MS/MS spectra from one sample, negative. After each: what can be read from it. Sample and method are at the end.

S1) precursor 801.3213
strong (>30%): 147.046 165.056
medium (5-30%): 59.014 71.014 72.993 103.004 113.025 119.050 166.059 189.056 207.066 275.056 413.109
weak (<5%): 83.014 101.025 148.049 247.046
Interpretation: By mass alone: 113.025 C5H5O3-, 103.004 C3H3O4-, 72.993 C2HO3-, 71.014 C3H3O2-, 59.014 C2H3O2-. Formula: undetermined. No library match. CE 27.5.

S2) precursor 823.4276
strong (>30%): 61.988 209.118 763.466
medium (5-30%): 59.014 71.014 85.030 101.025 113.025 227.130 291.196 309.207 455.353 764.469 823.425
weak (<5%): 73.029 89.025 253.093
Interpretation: By mass alone: 113.025 C5H5O3-, 101.025 C4H5O3-, 85.030 C4H5O2-, 71.014 C3H3O2-, 59.014 C2H3O2-. Formula: undetermined. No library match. CE 27.5.

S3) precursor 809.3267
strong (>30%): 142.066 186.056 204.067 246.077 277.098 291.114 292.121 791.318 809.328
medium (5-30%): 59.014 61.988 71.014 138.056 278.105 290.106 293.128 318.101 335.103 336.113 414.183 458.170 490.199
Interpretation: Losses from the precursor: H2O to 791.318. By mass alone: 142.066 C10H8N-, 138.056 C7H8NO2-, 71.014 C3H3O2-, 59.014 C2H3O2-. Formula: undetermined. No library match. CE 27.5.

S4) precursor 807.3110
strong (>30%): 59.014 [C2H3O2-] 61.988 150.033 [C8H6O3-•] 165.020 [C8H5O4-] 165.056 [C9H9O3-] 195.066 [C10H11O4-] 537.213 [C30H33O9-] 585.234 [C31H37O11-]
medium (5-30%): 71.014 [C3H3O2-] 122.038 [C7H6O2-•] 149.025 [C8H5O3-] 164.048 [C9H8O3-•] 166.059 180.043 [C9H8O4-•] 225.077 [C11H13O5-] 344.126 359.150 [C20H23O6-] 371.151 [C21H23O6-] 389.161 [C21H25O7-] 538.216 586.237 645.259
Interpretation: Ion formula probably C39H51O18-. CE 27.5.

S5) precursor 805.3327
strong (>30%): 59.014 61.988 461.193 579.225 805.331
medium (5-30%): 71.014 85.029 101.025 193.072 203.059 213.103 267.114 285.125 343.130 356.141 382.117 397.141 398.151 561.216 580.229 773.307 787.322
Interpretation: By mass alone: 101.025 C4H5O3-, 85.029 C4H5O2-, 71.014 C3H3O2-, 59.014 C2H3O2-. Formula: undetermined. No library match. CE 27.5.

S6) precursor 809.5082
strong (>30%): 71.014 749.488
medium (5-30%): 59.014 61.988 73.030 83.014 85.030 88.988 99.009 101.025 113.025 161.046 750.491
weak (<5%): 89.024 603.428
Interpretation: Losses from the precursor: C2H4O2 to 749.488. By mass alone: 161.046 C6H9O5-, 113.025 C5H5O3-, 101.025 C4H5O3-, 99.009 C4H3O3-, 85.030 C4H5O2-, 83.014 C4H3O2-, 73.030 C3H5O2-, 71.014 C3H3O2-, 59.014 C2H3O2-. Formula: undetermined. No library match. CE 27.5.

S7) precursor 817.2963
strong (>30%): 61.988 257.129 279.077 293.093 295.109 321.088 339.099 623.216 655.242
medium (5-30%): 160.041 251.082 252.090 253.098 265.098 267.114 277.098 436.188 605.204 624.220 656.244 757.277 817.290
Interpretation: Losses from the precursor: C2H4O2 to 757.277. Formula: undetermined. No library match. CE 27.5.

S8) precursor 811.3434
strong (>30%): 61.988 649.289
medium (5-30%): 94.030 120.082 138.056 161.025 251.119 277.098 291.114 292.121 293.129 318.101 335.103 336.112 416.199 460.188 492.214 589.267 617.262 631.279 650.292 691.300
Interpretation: By mass alone: 138.056 C7H8NO2-, 120.082 C8H10N-, 94.030 C5H4NO-. Formula: undetermined. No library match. CE 27.5.

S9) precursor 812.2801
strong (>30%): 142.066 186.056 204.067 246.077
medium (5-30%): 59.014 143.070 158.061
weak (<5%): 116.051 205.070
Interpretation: By mass alone: 142.066 C10H8N-, 59.014 C2H3O2-. Formula: undetermined. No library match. CE 27.5.

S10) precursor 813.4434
strong (>30%): 78.959 [O3P-] 209.118 [C12H17O3-] 241.012 [C6H10O8P-] 255.233 [C16H31O2-] 813.443 [precursor]
medium (5-30%): 80.965 83.050 [C5H7O-] 96.970 [H2O4P-] 116.929 152.996 [C3H6O5P-] 163.113 [C11H15O-] 223.002 [C6H8O7P-]
weak (<5%): 70.011 165.129 [C11H17O-] 210.122 256.237 259.022 [C6H12O9P-] 715.424 781.415 [C37H66O15P- (loss of CH4O)]
Interpretation: Tentatively the lipid PI 29:1;O3 (C38H71O16P, [M-H]-). CE 27.5.

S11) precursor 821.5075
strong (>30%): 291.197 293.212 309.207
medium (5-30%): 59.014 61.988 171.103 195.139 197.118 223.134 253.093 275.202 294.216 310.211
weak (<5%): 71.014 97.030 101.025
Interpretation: By mass alone: 171.103 C9H15O3-, 59.014 C2H3O2-. Formula: undetermined. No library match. CE 27.5.

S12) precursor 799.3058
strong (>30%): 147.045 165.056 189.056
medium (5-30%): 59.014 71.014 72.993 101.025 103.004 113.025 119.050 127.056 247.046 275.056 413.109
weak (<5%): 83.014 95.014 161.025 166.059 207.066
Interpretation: By mass alone: 127.056 C10H7-, 113.025 C5H5O3-, 103.004 C3H3O4-, 101.025 C4H5O3-, 72.993 C2HO3-, 71.014 C3H3O2-, 59.014 C2H3O2-. Formula: undetermined. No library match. CE 27.5.

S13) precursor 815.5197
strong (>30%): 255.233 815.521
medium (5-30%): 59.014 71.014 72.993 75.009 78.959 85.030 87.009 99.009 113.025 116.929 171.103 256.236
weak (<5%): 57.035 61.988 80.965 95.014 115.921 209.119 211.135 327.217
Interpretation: By mass alone: 171.103 C9H15O3-, 113.025 C5H5O3-, 99.009 C4H3O3-, 95.014 C5H3O2-, 87.009 C3H3O3-, 85.030 C4H5O2-, 75.009 C2H3O3-, 72.993 C2HO3-, 71.014 C3H3O2-, 59.014 C2H3O2-. Formula: undetermined. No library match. CE 27.5.

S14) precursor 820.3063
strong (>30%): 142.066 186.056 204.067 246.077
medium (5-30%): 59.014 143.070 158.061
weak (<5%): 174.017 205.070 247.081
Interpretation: By mass alone: 142.066 C10H8N-, 59.014 C2H3O2-. Formula: undetermined. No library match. CE 27.5.

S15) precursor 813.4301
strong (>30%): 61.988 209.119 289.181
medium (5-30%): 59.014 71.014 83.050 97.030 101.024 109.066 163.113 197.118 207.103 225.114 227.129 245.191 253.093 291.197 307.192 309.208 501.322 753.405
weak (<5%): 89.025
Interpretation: By mass alone: 163.113 C11H15O-, 109.066 C7H9O-, 101.024 C4H5O3-, 97.030 C5H5O2-, 83.050 C5H7O-, 71.014 C3H3O2-, 59.014 C2H3O2-. Formula: undetermined. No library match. CE 27.5.

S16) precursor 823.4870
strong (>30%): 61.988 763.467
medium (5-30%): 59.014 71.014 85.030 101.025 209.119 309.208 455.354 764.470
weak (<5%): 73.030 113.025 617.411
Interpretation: Losses from the precursor: C2H4O2 to 763.467. By mass alone: 101.025 C4H5O3-, 85.030 C4H5O2-, 71.014 C3H3O2-, 59.014 C2H3O2-. Formula: undetermined. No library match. CE 27.5.

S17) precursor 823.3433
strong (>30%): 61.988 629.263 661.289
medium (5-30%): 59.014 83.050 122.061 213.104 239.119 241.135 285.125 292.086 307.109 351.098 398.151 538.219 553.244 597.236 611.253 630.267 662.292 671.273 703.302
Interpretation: By mass alone: 122.061 C7H8NO-, 83.050 C5H7O-, 59.014 C2H3O2-. Formula: undetermined. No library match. CE 27.5.

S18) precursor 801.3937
strong (>30%): 59.014 [C2H3O2-] 61.988 71.014 [C3H3O2-] 89.025 [C3H5O3-] 233.155 [C15H21O2-] 783.383 [C39H59O16- (loss of H2O)] 801.394 [precursor]
medium (5-30%): 85.030 [C4H5O2-] 87.009 [C3H3O3-] 101.025 [C4H5O3-] 113.025 [C5H5O3-] 125.097 [C8H13O-] 171.103 [C9H15O3-] 209.119 [C12H17O3-] 211.134 [C12H19O3-] 215.144 [C15H19O-] 249.149 [C15H21O3-] 385.239 [C24H33O4-] 397.135 [C15H25O12-] 403.249 [C24H35O5-] 421.260 [C24H37O6-] 784.387
Interpretation: Ion formula probably C39H61O17-. CE 27.5.

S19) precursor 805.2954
strong (>30%): 165.020 [C8H5O4-] 166.027 [C8H6O4-•] 180.043 [C9H8O4-•] 181.051 [C9H9O4-] 195.067 [C10H11O4-] 225.077 [C11H13O5-] 417.156 [C22H25O8-] 595.219 [C32H35O11-] 643.241 [C33H39O13-]
medium (5-30%): 61.988 137.025 [C7H5O3-] 151.004 165.056 [C9H9O3-] 179.035 [C9H7O4-] 205.051 [C11H9O4-] 210.054 [C10H10O5-•] 387.107 387.147 [C21H23O7-] 418.160 596.222 644.243
weak (<5%): 220.074
Interpretation: Tentatively COc1cc(C(O)C(CO)Oc2c(OC)cc(C3OCC4C(c5cc(OC)c(OC6OC(CO)C(O)C(O)C6O)c(OC)c5)OCC34)cc2OC)cc(OC)c1O or a related isomer (C39H50O18, [M-H]-). Likely class: Lignan glycosides. CE 27.5.

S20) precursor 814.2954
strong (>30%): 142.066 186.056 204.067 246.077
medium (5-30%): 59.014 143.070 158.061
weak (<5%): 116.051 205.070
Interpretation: By mass alone: 142.066 C10H8N-, 59.014 C2H3O2-. Formula: undetermined. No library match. CE 27.5.

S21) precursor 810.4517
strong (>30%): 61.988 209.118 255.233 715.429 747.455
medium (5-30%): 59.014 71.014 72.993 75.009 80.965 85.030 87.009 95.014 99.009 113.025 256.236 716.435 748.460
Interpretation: By mass alone: 113.025 C5H5O3-, 99.009 C4H3O3-, 95.014 C5H3O2-, 87.009 C3H3O3-, 85.030 C4H5O2-, 75.009 C2H3O3-, 72.993 C2HO3-, 71.014 C3H3O2-, 59.014 C2H3O2-. Formula: undetermined. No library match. CE 27.5.

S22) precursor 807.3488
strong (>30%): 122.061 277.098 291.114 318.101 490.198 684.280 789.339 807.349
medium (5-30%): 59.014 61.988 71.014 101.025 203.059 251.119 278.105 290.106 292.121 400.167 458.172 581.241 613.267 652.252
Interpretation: Losses from the precursor: H2O to 789.339. By mass alone: 122.061 C7H8NO-, 101.025 C4H5O3-, 71.014 C3H3O2-, 59.014 C2H3O2-. Formula: undetermined. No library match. CE 27.5.

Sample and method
Species named by the depositors: Ziziphus jujuba
MS platform: Q Exactive
Title: Reference metabolome of Ziziphus jujuba, several tissues, redundant spectra removed
